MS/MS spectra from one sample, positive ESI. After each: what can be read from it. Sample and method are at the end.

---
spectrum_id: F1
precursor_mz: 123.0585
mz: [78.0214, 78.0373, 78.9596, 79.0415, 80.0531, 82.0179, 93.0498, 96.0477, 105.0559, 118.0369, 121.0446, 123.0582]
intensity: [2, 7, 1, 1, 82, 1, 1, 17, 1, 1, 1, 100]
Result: Precursor loses HCN to 96.0477, HNCO to 80.0531. tR 21 s.

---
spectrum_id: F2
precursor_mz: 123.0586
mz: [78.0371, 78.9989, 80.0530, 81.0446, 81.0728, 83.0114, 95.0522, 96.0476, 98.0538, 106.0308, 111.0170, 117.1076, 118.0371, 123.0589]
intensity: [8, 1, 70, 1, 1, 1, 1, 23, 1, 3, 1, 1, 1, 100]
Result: Precursor loses HCN to 96.0476, HNCO to 80.0530, CH3NO to 78.0371. tR 22 s.

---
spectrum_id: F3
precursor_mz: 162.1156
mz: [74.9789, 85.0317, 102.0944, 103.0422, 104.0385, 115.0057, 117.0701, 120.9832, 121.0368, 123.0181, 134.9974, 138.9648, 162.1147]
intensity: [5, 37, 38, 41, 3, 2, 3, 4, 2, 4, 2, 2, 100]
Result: Precursor loses C3H9N to 103.0422, C2H4O2 to 102.0944. tR 22 s.

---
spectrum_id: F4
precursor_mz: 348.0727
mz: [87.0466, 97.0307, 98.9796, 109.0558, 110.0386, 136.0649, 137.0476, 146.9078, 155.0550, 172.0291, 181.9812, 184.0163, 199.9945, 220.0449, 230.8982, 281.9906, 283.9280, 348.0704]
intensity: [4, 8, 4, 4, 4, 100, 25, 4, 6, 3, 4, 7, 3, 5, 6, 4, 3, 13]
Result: Ion formula C10H15N5O7P+; adduct and structure open. tR 24 s.

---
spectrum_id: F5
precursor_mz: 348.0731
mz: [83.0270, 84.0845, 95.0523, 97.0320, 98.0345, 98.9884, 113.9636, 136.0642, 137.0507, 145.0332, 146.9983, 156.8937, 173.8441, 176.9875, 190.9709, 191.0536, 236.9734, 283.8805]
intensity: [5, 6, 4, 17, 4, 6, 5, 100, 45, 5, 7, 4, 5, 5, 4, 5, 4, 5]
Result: Tentatively adenosine 5'-monophosphate, Nc1ncnc2c1ncn2C1OC(COP(=O)(O)O)C(O)C1O (C10H14N5O7P, [M+H]+). A better scan would help confirm this. tR 26 s.
Possible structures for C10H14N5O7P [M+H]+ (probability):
- adenosine 5'-monophosphate, Nc1ncnc2c1ncn2C1OC(COP(=O)(O)O)C(O)C1O 0.68
- 2'-Adenylic acid, Nc1ncnc2c1ncn2C1OC(CO)C(O)C1OP(=O)(O)O 0.04
- 7-(5-O-phosphono-ribofuranosyl)-7H-purin-2-amine, N=c1nc2ncn(C3OC(COP(=O)(O)O)C(O)C3O)c2c[nH]1 0.03
- other 0.25

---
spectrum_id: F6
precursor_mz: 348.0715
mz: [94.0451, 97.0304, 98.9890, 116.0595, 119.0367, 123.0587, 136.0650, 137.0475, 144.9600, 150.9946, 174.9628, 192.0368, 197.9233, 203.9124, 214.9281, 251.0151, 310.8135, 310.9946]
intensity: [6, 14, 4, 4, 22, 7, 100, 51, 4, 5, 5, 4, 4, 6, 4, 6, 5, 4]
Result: Tentatively adenosine 5'-monophosphate, Nc1ncnc2c1ncn2C1OC(COP(=O)(O)O)C(O)C1O (C10H14N5O7P, [M+H]+). tR 27 s.

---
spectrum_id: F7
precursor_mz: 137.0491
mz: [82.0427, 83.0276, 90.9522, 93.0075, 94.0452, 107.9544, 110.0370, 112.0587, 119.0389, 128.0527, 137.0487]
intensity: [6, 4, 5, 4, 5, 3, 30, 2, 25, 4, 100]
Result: Precursor loses H2O to 119.0389, HCN to 110.0370. tR 30 s.

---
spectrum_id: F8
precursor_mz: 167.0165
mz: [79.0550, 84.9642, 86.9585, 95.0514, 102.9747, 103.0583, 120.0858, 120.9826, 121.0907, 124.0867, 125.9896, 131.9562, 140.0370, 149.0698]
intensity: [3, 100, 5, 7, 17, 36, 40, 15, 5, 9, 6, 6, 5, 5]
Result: Likely inorganic or metal-containing ion. A better scan would help confirm this. tR 35 s.

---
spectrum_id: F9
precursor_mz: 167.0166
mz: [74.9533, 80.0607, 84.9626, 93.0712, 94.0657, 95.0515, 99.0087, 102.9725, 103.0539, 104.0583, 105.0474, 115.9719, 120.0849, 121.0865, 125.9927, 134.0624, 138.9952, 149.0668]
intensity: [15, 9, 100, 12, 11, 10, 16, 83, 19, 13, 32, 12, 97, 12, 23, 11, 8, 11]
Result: Likely inorganic or metal-containing ion. A better scan would help confirm this. tR 37 s.

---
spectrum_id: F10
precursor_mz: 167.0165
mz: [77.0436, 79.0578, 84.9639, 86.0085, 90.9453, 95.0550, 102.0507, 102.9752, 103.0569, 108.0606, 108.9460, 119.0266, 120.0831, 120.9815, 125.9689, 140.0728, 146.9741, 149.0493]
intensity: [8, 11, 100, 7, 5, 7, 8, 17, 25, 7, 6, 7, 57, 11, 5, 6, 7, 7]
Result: Likely inorganic or metal-containing ion. A better scan would help confirm this. tR 39 s.

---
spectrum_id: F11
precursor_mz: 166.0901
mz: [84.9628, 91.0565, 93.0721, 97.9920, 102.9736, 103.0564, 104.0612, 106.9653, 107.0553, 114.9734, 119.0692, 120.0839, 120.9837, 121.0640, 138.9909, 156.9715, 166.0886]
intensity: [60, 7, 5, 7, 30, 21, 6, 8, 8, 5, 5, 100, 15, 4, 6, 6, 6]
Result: Precursor loses CH2O2 to 120.0839. tR 41 s.

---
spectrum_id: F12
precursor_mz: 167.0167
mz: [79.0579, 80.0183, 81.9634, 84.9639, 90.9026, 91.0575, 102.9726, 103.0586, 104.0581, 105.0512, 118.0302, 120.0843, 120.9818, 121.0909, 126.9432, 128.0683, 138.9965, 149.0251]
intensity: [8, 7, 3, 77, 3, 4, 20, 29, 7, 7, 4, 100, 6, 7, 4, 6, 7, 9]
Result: Likely inorganic or metal-containing ion. A better scan would help confirm this. tR 42 s.

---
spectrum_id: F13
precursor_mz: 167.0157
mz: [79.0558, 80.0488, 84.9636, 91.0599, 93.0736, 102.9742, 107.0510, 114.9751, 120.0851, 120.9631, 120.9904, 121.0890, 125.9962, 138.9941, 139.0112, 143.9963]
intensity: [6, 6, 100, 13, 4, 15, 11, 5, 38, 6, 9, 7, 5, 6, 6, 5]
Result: Likely inorganic or metal-containing ion. A better scan would help confirm this. tR 43 s.

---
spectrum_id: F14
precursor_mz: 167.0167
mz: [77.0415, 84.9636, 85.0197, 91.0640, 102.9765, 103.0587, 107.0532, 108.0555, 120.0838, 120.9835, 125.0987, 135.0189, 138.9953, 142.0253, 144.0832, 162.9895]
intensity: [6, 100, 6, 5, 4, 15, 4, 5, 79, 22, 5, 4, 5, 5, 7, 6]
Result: Likely inorganic or metal-containing ion. A better scan would help confirm this. tR 46 s.

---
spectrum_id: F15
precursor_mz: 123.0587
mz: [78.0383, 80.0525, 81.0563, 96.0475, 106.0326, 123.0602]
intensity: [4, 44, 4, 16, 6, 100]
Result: Precursor loses NH3 to 106.0326, HCN to 96.0475, HNCO to 80.0525. tR 47 s.

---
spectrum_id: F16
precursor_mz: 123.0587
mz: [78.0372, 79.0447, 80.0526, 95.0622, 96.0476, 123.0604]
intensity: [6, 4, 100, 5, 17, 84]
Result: Precursor loses HCN to 96.0476, HNCO to 80.0526. tR 48 s.

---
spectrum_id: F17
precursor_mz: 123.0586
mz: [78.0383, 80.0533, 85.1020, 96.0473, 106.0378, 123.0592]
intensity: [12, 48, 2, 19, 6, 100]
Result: Precursor loses HCN to 96.0473, HNCO to 80.0533. tR 49 s.

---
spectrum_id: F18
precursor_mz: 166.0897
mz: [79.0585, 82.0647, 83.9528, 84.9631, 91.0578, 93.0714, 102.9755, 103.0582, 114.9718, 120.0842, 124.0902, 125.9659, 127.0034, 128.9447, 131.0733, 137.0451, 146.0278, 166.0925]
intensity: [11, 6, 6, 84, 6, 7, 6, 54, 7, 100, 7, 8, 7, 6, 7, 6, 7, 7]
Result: Precursor loses CH2O2 to 120.0842. tR 49 s.

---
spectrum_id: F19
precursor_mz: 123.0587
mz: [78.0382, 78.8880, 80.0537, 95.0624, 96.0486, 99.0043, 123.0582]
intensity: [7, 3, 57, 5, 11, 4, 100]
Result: Precursor loses HCN to 96.0486, HNCO to 80.0537, CH3NO to 78.0382. tR 50 s.

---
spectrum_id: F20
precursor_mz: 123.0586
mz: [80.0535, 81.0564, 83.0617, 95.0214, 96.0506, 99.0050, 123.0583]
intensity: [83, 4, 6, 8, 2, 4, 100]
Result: Precursor loses HNCO to 80.0535. tR 53 s.

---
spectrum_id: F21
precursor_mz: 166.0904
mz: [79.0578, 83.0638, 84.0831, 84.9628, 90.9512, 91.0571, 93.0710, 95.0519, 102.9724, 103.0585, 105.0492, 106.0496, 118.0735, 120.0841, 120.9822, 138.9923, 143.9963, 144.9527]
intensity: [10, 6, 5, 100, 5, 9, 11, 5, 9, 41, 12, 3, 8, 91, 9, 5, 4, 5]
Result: Precursor loses CH2O2 to 120.0841. tR 53 s.

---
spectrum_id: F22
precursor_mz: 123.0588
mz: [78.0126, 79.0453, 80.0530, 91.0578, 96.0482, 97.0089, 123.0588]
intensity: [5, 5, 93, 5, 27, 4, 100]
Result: Precursor loses HCN to 96.0482, HNCO to 80.0530. tR 54 s.

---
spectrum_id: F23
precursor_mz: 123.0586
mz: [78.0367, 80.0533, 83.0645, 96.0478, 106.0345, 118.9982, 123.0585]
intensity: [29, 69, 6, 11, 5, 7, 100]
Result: Precursor loses HCN to 96.0478, HNCO to 80.0533, CH3NO to 78.0367. tR 55 s.

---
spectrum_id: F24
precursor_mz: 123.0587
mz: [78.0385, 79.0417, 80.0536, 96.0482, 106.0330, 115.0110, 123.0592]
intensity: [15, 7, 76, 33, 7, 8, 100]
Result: Precursor loses HCN to 96.0482, HNCO to 80.0536. tR 56 s.

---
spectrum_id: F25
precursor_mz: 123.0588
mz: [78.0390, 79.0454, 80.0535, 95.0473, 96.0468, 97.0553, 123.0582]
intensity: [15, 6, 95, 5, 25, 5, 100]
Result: Precursor loses HCN to 96.0468, HNCO to 80.0535. tR 58 s.

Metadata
Sample origin: Mus musculus
Mass spectrometer: maXis
Study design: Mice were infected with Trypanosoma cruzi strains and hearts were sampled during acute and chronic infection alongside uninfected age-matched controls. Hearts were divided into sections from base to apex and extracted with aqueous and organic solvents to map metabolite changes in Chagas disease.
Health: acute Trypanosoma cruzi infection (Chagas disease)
Material: heart tissue
Project: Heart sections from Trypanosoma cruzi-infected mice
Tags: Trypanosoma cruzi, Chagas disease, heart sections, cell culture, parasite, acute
